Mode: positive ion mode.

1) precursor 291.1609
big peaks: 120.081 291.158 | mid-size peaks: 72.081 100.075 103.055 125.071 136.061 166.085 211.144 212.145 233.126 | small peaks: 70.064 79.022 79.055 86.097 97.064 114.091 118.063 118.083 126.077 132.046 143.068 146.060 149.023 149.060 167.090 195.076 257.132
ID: Low-mass fragments fit 120.081 C8H10N+, 103.055 C8H7+, 86.097 C5H12N+, 72.081 C4H10N+, 70.064 C4H8N+. Formula: undetermined. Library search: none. Observed at 166 s.

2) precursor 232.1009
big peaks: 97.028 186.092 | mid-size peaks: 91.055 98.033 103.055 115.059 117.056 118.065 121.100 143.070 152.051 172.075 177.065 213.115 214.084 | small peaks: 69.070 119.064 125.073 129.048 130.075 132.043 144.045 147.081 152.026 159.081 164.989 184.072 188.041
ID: Losses from the precursor: CH2O2 to 186.092, C5H7NO3 to 103.055. Low-mass fragments fit 69.070 C5H9+. Formula: undetermined. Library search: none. Observed at 172 s.

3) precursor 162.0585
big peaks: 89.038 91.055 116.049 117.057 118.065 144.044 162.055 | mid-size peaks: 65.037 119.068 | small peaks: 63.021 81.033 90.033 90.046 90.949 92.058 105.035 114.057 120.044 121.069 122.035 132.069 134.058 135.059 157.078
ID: Best ion formula, uncertain: C6H12NO2S+. This spectrum alone may not be enough to confirm it. Observed at 169 s.

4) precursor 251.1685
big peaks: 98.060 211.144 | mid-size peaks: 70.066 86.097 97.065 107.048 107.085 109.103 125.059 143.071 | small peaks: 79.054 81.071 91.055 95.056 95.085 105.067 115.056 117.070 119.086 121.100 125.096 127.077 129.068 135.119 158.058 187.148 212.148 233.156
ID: Formula: undetermined. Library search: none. Observed at 168 s.

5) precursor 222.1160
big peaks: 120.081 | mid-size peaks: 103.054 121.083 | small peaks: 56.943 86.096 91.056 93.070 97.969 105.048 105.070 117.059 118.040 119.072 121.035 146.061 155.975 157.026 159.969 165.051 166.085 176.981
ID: Likely formula C12H15NO3 ([M+H]+, ion C12H16NO3+). Likely class: Carboxylic acids and derivatives. Observed at 171 s.
Fragment ions: 166.085 C9H12NO2+ loss of C3H4O; 120.081 C8H10N+; 103.054 C8H7+; 93.070 C7H9+; 86.096 C5H12N+
Ranked candidates for C12H15NO3 [M+H]+: 0.14 3-phenyl-2-(propanoylamino)propanoic acid, CCC(=O)NC(Cc1ccccc1)C(=O)O; 0.86 none of these

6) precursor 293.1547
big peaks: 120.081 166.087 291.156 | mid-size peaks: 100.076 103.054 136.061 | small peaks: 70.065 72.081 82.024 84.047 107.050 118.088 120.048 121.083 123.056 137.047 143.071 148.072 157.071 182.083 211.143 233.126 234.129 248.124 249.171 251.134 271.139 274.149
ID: Low-mass fragments fit 120.081 C8H10N+, 103.054 C8H7+, 100.076 C5H10NO+. Formula: undetermined. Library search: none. Observed at 165 s.

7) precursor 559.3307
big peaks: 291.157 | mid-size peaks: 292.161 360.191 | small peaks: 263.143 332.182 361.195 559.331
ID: Best ion formula, uncertain: C30H48NaO8+. This ion alone may not settle the call. Observed at 170 s.
Fragment ions: 263.143 C19H19O+

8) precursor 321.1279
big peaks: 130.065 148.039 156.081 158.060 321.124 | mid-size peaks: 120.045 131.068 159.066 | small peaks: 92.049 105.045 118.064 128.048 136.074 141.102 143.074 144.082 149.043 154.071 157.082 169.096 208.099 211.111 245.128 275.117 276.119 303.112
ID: Likely formula C19H16N2O3 ([M+H]+, ion C19H17N2O3+). Observed at 167 s.
Fragment ions: 321.124 precursor; 303.112 C19H15N2O2+ loss of H2O; 275.117 C18H15N2O+ loss of CH2O2; 211.111 C15H15O+; 158.060 C10H8NO+; 156.081 C11H10N+; 148.039 C8H6NO2+; 136.074 C8H10NO+; 130.065 C9H8N+; 120.045 C7H6NO+; 118.064 C8H8N+; 105.045 C6H5N2+; 92.049 C6H6N+

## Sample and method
MS platform: Xevo G2 Q-Tof
Run type: medium control
Title: Stachybotrys at
Repository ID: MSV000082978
